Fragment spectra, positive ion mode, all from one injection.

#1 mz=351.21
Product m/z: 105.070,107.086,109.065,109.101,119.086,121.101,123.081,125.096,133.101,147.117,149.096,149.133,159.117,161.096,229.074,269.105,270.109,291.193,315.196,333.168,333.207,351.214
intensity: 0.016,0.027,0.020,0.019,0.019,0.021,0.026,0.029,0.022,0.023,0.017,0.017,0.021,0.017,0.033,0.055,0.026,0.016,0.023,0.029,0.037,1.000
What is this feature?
Fragments with one fitting formula: 159.117 C12H15+, 149.133 C11H17+, 147.117 C11H15+, 133.101 C10H13+, 125.096 C8H13O+, 123.081 C8H11O+, 121.101 C9H13+, 119.086 C9H11+, 109.101 C8H13+, 109.065 C7H9O+, 107.086 C8H11+, 105.070 C8H9+. Observed at 227 s.

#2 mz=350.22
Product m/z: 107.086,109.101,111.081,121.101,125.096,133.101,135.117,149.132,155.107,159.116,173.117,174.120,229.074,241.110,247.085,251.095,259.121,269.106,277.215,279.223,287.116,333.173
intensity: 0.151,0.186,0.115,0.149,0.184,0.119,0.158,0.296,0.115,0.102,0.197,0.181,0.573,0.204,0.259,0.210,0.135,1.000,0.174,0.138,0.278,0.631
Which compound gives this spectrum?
Fragments with one fitting formula: 173.117 C9H17O3+, 159.116 C12H15+, 155.107 C9H15O2+, 149.132 C11H17+, 135.117 C10H15+, 133.101 C10H13+, 125.096 C8H13O+, 121.101 C9H13+, 111.081 C7H11O+, 109.101 C8H13+, 107.086 C8H11+. Observed at 227 s.

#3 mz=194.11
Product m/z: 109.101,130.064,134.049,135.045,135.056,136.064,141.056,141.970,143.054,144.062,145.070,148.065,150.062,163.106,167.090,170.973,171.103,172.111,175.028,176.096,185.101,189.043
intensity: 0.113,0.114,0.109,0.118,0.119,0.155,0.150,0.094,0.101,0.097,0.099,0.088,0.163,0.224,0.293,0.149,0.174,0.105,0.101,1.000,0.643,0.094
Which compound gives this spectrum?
Unknown. Observed at 227 s.

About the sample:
Listed for the study as a whole: Homo sapiens, Felis catus
MS platform: qExactive
Study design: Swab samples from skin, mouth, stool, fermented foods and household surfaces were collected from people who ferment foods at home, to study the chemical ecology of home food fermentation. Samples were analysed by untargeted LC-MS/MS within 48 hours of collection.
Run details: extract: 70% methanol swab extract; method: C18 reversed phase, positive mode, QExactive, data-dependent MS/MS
Title: Fermentation Festival Samples GNPS
Accession: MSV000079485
